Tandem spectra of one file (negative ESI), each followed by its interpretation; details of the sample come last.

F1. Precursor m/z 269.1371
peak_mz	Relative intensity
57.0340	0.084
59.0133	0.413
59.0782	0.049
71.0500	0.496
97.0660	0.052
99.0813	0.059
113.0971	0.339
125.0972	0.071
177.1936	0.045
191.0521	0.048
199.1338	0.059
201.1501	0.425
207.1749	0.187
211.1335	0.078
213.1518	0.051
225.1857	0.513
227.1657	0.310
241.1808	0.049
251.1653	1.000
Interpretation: Not annotated.

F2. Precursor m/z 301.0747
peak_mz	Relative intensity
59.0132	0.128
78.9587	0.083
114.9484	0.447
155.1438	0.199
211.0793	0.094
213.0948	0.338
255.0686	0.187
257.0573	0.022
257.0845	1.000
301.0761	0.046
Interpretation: Mass differences fit CO2 to 257.0845, CH2O2 to 255.0686.

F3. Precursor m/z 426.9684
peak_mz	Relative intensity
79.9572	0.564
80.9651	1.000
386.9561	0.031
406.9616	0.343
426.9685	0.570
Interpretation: Likely inorganic or metal-containing ion.

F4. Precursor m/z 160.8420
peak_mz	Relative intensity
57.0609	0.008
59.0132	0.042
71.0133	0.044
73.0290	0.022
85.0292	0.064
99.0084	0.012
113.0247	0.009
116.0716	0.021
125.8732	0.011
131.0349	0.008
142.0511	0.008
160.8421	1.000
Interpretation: No annotation.

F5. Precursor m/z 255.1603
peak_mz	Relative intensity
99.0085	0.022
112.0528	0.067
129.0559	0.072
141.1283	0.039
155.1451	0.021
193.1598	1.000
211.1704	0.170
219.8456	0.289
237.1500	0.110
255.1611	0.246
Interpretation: C14H23O4-; most likely C14H24O4 as [M-H]-. No structure assigned. Class: Fatty Acyls.
Fragment ions: 129.0559 = C6H9O3-; 193.1598 = C13H21O- (CH2O3 lost); 211.1704 = C13H23O2- (CO2 lost); 237.1500 = C14H21O3- (H2O lost); 255.1611 = C14H23O4- (precursor)

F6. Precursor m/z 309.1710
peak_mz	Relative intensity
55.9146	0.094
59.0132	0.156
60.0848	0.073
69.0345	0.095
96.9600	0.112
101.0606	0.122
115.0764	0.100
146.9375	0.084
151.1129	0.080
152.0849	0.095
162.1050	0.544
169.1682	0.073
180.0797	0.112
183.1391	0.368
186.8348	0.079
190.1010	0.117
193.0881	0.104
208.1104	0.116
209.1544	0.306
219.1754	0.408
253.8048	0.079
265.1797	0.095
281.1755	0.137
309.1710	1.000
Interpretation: Best ion formula, uncertain: C17H25O5-.
Fragment ions: 59.0132 = C2H3O2-; 69.0345 = C4H5O-; 101.0606 = C5H9O2-; 115.0764 = C6H11O2-; 151.1129 = C10H15O-; 152.0849 = C9H12O2-•; 162.1050 = C11H14O-•; 180.0797 = C10H12O3-•; 183.1391 = C11H19O2-; 208.1104 = C12H16O3-•; 209.1544 = C13H21O2-; 219.1754 = C15H23O- (C2H2O4 lost); 281.1755 = C16H25O4- (CO lost); 309.1710 = C17H25O5- (precursor)

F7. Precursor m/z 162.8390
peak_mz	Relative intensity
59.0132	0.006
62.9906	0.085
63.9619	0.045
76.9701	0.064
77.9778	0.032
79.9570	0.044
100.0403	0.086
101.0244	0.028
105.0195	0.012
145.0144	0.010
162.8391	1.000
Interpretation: Likely inorganic or metal-containing ion.

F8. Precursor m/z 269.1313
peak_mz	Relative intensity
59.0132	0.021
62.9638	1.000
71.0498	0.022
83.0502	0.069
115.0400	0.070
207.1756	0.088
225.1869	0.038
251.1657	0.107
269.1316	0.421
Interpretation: Ranked ion formulas (unconfirmed): C14H22O3P- 0.74. The first would be C14H23O3P as [M-H]-.
